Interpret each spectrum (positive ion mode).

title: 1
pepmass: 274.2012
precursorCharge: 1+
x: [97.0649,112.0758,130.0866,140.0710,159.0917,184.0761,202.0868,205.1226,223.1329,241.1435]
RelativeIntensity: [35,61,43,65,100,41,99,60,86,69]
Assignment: By mass alone: 159.0917 C10H11N2+, 130.0866 C6H12NO2+, 112.0758 C6H10NO+, 97.0649 C6H9O+. Eluted at 150 s.

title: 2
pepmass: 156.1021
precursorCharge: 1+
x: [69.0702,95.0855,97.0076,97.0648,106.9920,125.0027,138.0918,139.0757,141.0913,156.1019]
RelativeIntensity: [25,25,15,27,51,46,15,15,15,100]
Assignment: Ion C8H14NO2+, likely [M+H]+ of C8H13NO2; structure open. Eluted at 152 s.
Peak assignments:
  69.0702 C5H9+
  95.0855 C7H11+
  97.0648 C6H9O+
  138.0918 C8H12NO+
  139.0757 C8H11O2+
  156.1019 C8H14NO2+ (precursor)

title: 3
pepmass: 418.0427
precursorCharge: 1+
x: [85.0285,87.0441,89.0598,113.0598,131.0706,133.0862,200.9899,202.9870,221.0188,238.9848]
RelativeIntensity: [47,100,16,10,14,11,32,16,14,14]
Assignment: By mass alone: 133.0862 C6H13O3+, 131.0706 C6H11O3+, 113.0598 C6H9O2+, 89.0598 C4H9O2+, 87.0441 C4H7O2+, 85.0285 C4H5O2+. Eluted at 146 s.

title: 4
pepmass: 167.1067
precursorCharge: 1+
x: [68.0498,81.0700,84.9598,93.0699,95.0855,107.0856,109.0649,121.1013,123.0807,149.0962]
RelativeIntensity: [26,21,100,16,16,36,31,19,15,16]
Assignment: Mass differences fit H2O to 149.0962, CH2O2 to 121.1013, C2H4O2 to 107.0856. By mass alone: 149.0962 C10H13O+, 123.0807 C8H11O+, 121.1013 C9H13+, 109.0649 C7H9O+, 107.0856 C8H11+, 95.0855 C7H11+, 93.0699 C7H9+, 81.0700 C6H9+. Eluted at 151 s.

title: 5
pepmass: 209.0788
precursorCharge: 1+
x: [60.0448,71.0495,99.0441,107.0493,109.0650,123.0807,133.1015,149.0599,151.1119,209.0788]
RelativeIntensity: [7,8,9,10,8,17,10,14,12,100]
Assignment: By mass alone: 123.0807 C8H11O+, 109.0650 C7H9O+, 99.0441 C5H7O2+, 71.0495 C4H7O+, 60.0448 C2H6NO+. Eluted at 146 s.

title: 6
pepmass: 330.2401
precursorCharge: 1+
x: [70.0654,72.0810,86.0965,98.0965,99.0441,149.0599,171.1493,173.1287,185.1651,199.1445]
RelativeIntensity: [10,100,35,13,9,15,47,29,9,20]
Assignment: Tentative composition C16H32N3O4+. This scan alone may not settle the call. Eluted at 149 s.
Peak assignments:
  70.0654 C4H8N+
  72.0810 C4H10N+
  86.0965 C5H12N+
  98.0965 C6H12N+
  99.0441 C5H7O2+
  149.0599 C9H9O2+
  171.1493 C9H19N2O+
  173.1287 C8H17N2O2+
  185.1651 C10H21N2O+
  199.1445 C10H19N2O2+

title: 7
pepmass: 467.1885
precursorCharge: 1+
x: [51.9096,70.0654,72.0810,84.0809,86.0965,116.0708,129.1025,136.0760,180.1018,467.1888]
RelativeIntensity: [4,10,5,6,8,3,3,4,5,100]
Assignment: Candidate ion formulas, none certain: C19H27N6O8+, score 0.55; C18H31N2O12+, score 0.14. Top candidate: [M+H]+ of C19H26N6O8. If C19H27N6O8+: peaks explained: 180.1018 C10H14NO2+, 136.0760 C8H10NO+, 129.1025 C6H13N2O+, 116.0708 C5H10NO2+, 86.0965 C5H12N+, 84.0809 C5H10N+, 72.0810 C4H10N+, 70.0654 C4H8N+. Eluted at 150 s.

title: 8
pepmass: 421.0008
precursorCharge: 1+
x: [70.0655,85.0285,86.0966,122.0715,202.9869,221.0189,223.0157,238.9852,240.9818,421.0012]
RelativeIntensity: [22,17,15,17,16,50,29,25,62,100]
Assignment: By mass alone: 122.0715 C6H8N3+, 86.0966 C5H12N+, 85.0285 C4H5O2+, 70.0655 C4H8N+. Eluted at 145 s.

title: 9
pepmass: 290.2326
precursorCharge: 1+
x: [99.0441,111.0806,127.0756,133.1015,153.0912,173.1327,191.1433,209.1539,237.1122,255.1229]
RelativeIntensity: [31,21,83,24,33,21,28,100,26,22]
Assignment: Tentative composition C15H32NO4+. Eluted at 152 s.
Peak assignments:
  99.0441 C5H7O2+
  111.0806 C7H11O+
  127.0756 C7H11O2+
  133.1015 C10H13+
  153.0912 C9H13O2+
  173.1327 C13H17+
  191.1433 C13H19O+
  209.1539 C13H21O2+

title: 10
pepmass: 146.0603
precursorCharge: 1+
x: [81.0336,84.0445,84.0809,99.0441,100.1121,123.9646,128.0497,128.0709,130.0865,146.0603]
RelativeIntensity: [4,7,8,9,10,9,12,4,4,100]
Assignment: Tentative composition C9H8NO+. Eluted at 149 s.

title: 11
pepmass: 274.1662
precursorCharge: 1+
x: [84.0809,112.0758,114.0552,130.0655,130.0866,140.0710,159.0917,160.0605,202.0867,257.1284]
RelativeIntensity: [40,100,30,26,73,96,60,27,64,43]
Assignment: Ion C13H24NO5+, likely [M+H]+ of C13H23NO5; structure open. Eluted at 148 s.
Candidates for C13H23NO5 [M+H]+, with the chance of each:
  CC(C)(C)OC(=O)N1CCCC(C(=O)OCCO)C1 (in silico), p=0.15
  not listed, p=0.85
Peak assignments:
  84.0809 C5H10N+
  112.0758 C6H10NO+
  114.0552 C5H8NO2+
  130.0655 C9H8N+
  130.0866 C6H12NO2+
  140.0710 C7H10NO2+
  160.0605 C6H10NO4+

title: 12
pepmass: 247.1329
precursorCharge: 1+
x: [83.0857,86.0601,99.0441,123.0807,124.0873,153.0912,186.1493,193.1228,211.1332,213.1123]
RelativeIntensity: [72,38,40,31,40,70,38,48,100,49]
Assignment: By mass alone: 124.0873 C6H10N3+, 123.0807 C8H11O+, 99.0441 C5H7O2+, 86.0601 C4H8NO+, 83.0857 C6H11+. Eluted at 150 s.

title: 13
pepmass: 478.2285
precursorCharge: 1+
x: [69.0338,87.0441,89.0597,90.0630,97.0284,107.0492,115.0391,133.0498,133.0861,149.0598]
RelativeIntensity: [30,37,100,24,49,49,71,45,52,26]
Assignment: Likely CC(CCc1ccc(O)cc1)OC1OC(COC2OCC(O)(CO)C2O)C(O)C(O)C1O or a close isomer (C21H32O11, [M+NH4]+). Eluted at 153 s.
Candidates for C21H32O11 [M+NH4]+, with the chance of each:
  CC(CCc1ccc(O)cc1)OC1OC(COC2OCC(O)(CO)C2O)C(O)C(O)C1O, p=0.22
  not listed, p=0.78
Peak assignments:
  69.0338 C4H5O+
  87.0441 C4H7O2+
  89.0597 C4H9O2+
  97.0284 C5H5O2+
  107.0492 C7H7O+
  115.0391 C5H7O3+
  133.0498 C5H9O4+
  133.0861 C6H13O3+
  149.0598 C9H9O2+

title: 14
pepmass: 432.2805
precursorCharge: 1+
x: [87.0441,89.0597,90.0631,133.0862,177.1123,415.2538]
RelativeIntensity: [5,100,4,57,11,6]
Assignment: Likely Nonaethylene glycol, OCCOCCOCCOCCOCCOCCOCCOCCOCCO (C18H38O10, [M+NH4]+). Likely class: Organooxygen compounds. Eluted at 149 s.
Candidates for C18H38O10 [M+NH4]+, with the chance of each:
  Nonaethylene glycol, OCCOCCOCCOCCOCCOCCOCCOCCOCCO, p=0.88
  not listed, p=0.12
Peak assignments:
  87.0441 C4H7O2+
  89.0597 C4H9O2+
  133.0862 C6H13O3+
  177.1123 C8H17O4+
  415.2538 C18H39O10+

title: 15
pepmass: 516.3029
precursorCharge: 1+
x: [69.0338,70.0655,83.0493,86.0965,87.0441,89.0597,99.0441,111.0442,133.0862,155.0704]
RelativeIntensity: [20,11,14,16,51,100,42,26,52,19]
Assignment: Tentative composition C22H46NO12+. Eluted at 153 s.
Candidates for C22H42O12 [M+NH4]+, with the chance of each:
  OCCOCCOCCOCCOC1COC2C(OCCOCCOCCOCCO)COC12, p=0.28
  O=C(CCCCC(=O)OCCOCCOCCOCCO)OCCOCCOCCOCCO, p=0.06
  OCCOCCOCCOCCOCCOC1COC2C(OCCOCCOCCO)COC12 (in silico), p=0.03
  not listed, p=0.63
Peak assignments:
  69.0338 C4H5O+
  83.0493 C5H7O+
  87.0441 C4H7O2+
  89.0597 C4H9O2+
  99.0441 C5H7O2+
  111.0442 C6H7O2+
  133.0862 C6H13O3+
  155.0704 C8H11O3+

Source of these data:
Sample origin: Homo sapiens
Mass spectrometer: Q Exactive
Study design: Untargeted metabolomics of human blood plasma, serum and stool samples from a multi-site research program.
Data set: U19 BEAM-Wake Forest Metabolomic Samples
